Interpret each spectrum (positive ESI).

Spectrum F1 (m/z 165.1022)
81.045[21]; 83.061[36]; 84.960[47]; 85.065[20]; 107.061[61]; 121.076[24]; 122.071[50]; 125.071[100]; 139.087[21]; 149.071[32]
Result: Ion formula probably C9H13N2O+. Estimated probability 0.84. tR 8.4 min.
Peak assignments: 81.045: C4H5N2+; 83.061: C4H7N2+; 85.065: C5H9O+; 107.061: C6H7N2+; 121.076: C7H9N2+; 125.071: C6H9N2O+; 139.087: C7H11N2O+; 149.071: C8H9N2O+

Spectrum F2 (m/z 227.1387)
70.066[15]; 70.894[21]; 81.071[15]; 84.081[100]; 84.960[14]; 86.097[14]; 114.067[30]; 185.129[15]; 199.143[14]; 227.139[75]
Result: Ion formula probably C11H19N2O3+. Estimated probability 0.82. tR 8.4 min.
Peak assignments: 70.066: C4H8N+; 81.071: C6H9+; 84.081: C5H10N+; 86.097: C5H12N+; 185.129: C9H17N2O2+; 227.139: precursor

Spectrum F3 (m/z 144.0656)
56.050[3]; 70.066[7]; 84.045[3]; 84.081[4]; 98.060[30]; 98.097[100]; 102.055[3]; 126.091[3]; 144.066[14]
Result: C6H10NO3+; most likely C6H9NO3 as [M+H]+. No structure assigned. tR 8.4 min.

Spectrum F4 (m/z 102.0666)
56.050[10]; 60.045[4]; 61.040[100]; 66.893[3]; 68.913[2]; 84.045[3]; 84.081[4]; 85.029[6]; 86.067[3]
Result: Ion formula probably C3H8N3O+. Estimated probability 0.84. tR 8.5 min.
Peak assignments: 60.045: C2H6NO+

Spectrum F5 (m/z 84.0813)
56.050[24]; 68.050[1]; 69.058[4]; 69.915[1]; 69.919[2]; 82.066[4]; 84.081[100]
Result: C5H10N+; most likely C5H9N as [M+H]+. No structure assigned. Estimated probability 0.73. tR 8.5 min.
Candidates for C5H9N [M+H]+, with the chance of each: 0.13 Pentanenitrile, CCCCC#N; 0.04 N-ethylcyclopropen-1-amine, CCNC1=CC1; 0.83 other
Peak assignments: 56.050: C3H6N+; 68.050: C4H6N+; 84.081: precursor

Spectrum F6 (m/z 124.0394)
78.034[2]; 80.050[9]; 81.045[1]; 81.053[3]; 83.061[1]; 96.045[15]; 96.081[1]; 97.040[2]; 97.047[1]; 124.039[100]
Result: [M+H]+ of C6H5NO2, probably nicotinic acid, O=C(O)c1cccnc1. Class: Pyridines and derivatives. Estimated probability 0.87. tR 8.5 min.
Candidates for C6H5NO2 [M+H]+, with the chance of each: 0.87 nicotinic acid, O=C(O)c1cccnc1; 0.13 other
Peak assignments: 78.034: C5H4N+; 80.050: C5H6N+; 96.045: C5H6NO+; 124.039: precursor

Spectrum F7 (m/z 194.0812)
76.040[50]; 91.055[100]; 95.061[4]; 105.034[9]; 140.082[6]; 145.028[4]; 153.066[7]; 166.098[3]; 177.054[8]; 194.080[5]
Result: Tentatively Phenylacetylglycine, O=C(O)CNC(=O)Cc1ccccc1 or a related isomer (C10H11NO3, [M+H]+). Estimated probability 0.52. tR 8.6 min.
Candidates for C10H11NO3 [M+H]+, with the chance of each: 0.36 Phenylacetylglycine, O=C(O)CNC(=O)Cc1ccccc1; 0.64 other
Peak assignments: 76.040: C2H6NO2+; 91.055: C7H7+; 105.034: C7H5O+; 177.054: C10H9O3+; 194.080: precursor

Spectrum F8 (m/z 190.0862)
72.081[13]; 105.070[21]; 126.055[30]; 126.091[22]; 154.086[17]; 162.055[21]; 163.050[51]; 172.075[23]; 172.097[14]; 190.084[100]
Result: Losses from the precursor: H2O to 172.075, C2H4 to 162.055. By mass alone: 105.070 C8H9+, 72.081 C4H10N+. No confident formula. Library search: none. tR 8.6 min.

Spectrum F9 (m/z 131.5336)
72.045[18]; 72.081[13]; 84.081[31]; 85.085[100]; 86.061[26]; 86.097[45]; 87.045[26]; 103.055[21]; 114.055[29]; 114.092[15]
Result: No confident formula. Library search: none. tR 8.6 min.

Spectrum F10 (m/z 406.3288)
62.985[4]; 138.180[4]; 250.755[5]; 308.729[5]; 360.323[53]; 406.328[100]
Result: Ion formula probably C23H45NNaO3+. Estimated probability 0.75. tR 8.6 min.
Candidates for C23H45NO3 [M+Na]+, with the chance of each: 0.14 11-(dodecanoylamino)undecanoic acid, CCCCCCCCCCCC(=O)NCCCCCCCCCCC(=O)O; 0.04 Serinolamide A, CCCCCCCCCCCCCC=CCCC(=O)N(C)C(CO)COC; 0.82 other
Peak assignments: 62.985: C2NaO+; 360.323: C22H43NNaO+; 406.328: precursor

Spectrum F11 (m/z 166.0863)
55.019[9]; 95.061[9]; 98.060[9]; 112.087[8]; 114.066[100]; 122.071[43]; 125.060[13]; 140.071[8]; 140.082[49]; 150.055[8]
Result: Ion formula probably C9H12NO2+. tR 8.6 min.

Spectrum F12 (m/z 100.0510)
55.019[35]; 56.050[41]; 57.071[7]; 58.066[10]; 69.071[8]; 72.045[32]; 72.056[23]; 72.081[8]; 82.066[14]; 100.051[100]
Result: Ion formula probably C3H6N3O+. tR 8.6 min.

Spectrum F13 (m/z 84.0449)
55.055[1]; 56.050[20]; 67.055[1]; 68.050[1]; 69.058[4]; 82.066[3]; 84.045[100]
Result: C4H6NO+; most likely C4H5NO as [M+H]+. No structure assigned. Estimated probability 0.79. tR 8.6 min.
Peak assignments: 56.050: C3H6N+; 84.045: precursor

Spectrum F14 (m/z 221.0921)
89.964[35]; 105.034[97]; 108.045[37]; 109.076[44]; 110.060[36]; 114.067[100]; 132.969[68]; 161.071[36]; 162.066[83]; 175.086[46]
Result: C11H13N2O3+; most likely C11H12N2O3 as [M+H]+. No structure assigned. tR 8.6 min.

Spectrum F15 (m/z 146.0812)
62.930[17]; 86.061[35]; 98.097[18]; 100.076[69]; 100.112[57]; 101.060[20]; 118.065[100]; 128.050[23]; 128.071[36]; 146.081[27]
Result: C6H12NO3+; most likely C6H11NO3 as [M+H]+. No structure assigned. tR 8.7 min.

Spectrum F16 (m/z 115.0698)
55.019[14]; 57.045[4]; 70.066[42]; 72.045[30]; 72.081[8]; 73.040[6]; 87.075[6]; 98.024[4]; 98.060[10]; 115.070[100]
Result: Losses from the precursor: CO to 87.075. No confident formula. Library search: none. tR 8.8 min.

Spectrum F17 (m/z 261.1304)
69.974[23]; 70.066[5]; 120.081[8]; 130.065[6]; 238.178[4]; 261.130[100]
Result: By mass alone: 120.081 C8H10N+. Possible markers: 120.081 (phenylalanine immonium). No confident formula. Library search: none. tR 8.8 min.

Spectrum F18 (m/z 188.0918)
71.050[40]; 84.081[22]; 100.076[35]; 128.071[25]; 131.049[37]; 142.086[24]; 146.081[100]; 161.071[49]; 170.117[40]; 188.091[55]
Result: C8H14NO4+; most likely C8H13NO4 as [M+H]+. No structure assigned. Estimated probability 0.83. tR 8.9 min.
Peak assignments: 71.050: C4H7O+; 84.081: C5H10N+; 100.076: C5H10NO+; 128.071: C6H10NO2+; 142.086: C7H12NO2+; 146.081: C6H12NO3+; 188.091: precursor

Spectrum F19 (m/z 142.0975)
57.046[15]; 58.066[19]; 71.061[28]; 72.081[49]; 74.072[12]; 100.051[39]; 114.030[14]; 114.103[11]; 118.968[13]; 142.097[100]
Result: C6H12N3O+; most likely C6H11N3O as [M+H]+. No structure assigned. Estimated probability 0.85. tR 9.0 min.
Peak assignments: 57.046: C2H5N2+; 58.066: C3H8N+; 71.061: C3H7N2+; 72.081: C4H10N+; 100.051: C3H6N3O+; 114.103: C5H12N3+; 142.097: precursor

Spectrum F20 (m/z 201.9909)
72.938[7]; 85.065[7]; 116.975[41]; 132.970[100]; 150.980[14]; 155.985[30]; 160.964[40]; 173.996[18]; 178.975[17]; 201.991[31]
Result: Reads as inorganic or metal-containing ion. Estimated probability 0.80. tR 9.0 min.

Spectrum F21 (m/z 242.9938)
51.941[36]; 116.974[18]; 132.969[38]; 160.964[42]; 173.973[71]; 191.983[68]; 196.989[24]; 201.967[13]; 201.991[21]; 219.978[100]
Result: Reads as inorganic or metal-containing ion. Estimated probability 0.80. tR 9.1 min.

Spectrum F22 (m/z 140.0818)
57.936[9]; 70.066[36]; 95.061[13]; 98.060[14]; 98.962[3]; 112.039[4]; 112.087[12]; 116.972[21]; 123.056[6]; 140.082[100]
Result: C6H10N3O+; most likely C6H9N3O as [M+H]+. No structure assigned. Estimated probability 0.86. tR 9.1 min.
Peak assignments: 70.066: C4H8N+; 95.061: C5H7N2+; 98.060: C5H8NO+; 112.087: C5H10N3+; 123.056: C6H7N2O+; 140.082: precursor

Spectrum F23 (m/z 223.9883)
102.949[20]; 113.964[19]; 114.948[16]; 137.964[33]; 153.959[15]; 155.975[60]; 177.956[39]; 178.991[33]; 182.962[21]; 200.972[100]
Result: Reads as inorganic or metal-containing ion. Estimated probability 0.80. tR 9.1 min.

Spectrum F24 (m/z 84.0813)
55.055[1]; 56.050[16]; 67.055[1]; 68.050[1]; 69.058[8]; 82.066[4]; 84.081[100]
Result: C5H10N+; most likely C5H9N as [M+H]+. No structure assigned. Estimated probability 0.73. tR 9.1 min.
Candidates for C5H9N [M+H]+, with the chance of each: 0.13 Pentanenitrile, CCCCC#N; 0.04 N-ethylcyclopropen-1-amine, CCNC1=CC1; 0.83 other
Peak assignments: 56.050: C3H6N+; 67.055: C5H7+; 68.050: C4H6N+; 84.081: precursor

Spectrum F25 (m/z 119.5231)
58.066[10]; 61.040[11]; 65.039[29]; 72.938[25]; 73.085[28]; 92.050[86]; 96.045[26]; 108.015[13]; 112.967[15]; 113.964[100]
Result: No confident formula. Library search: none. tR 9.1 min.

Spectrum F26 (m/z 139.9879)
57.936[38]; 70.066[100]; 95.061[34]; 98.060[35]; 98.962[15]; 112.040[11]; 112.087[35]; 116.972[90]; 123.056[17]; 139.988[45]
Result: No confident formula. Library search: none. tR 9.1 min.

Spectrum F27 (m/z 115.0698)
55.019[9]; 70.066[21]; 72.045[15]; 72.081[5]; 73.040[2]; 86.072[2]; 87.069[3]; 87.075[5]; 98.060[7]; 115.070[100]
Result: Losses from the precursor: CO to 87.075. No confident formula. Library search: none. tR 9.2 min.

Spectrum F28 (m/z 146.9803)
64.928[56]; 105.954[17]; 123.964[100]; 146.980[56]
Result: Reads as inorganic or metal-containing ion. Estimated probability 0.80. tR 9.2 min.

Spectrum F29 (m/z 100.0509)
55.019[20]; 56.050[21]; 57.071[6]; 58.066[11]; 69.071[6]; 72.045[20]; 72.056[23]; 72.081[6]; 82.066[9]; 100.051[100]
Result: Ion formula probably C3H6N3O+. tR 9.2 min.

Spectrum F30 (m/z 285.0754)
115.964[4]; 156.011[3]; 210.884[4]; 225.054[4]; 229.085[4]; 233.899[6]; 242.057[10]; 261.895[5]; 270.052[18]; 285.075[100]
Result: C16H13O5+; most likely C16H12O5 as [M+H]+. No structure assigned. Estimated probability 0.83. tR 9.2 min.
Candidates for C16H12O5 [M+H]+, with the chance of each: 0.16 biochanin A, COc1ccc(-c2coc3cc(O)cc(O)c3c2=O)cc1; 0.06 Prunetin, COc1cc(O)c2c(=O)c(-c3ccc(O)cc3)coc2c1; 0.06 Glycitein, COc1cc2c(=O)c(-c3ccc(O)cc3)coc2cc1O; 0.03 Genkwanin, COc1cc(O)c2c(=O)cc(-c3ccc(O)cc3)oc2c1; 0.69 other
Peak assignments: 225.054: C14H9O3+; 242.057: C14H10O4+•; 270.052: C15H10O5+•; 285.075: precursor

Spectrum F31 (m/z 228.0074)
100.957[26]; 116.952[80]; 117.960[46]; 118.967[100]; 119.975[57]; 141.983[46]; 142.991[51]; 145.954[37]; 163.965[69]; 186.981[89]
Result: Reads as inorganic or metal-containing ion. Estimated probability 0.80. tR 9.2 min.

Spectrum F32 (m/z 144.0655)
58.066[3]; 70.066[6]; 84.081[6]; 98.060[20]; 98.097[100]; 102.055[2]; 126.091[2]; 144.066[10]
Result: C6H10NO3+; most likely C6H9NO3 as [M+H]+. No structure assigned. tR 9.2 min.

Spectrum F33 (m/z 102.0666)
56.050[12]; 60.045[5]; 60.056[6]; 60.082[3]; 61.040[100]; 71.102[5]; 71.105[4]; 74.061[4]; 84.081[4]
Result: Ion formula probably C3H8N3O+. Estimated probability 0.84. tR 9.2 min.
Peak assignments: 60.045: C2H6NO+

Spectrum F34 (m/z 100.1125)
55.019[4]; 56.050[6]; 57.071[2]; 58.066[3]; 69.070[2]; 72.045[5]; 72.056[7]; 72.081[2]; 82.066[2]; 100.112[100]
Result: Ion formula probably C6H14N+. tR 9.2 min.

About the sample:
MS platform: Q Exactive Plus
Study design: Swab extracts in 50% ethanol were compared with standards, blanks and pooled QC runs.
Sample: run type: standard; material: carnitine standard; method: positive mode, Q Exactive Plus
Title: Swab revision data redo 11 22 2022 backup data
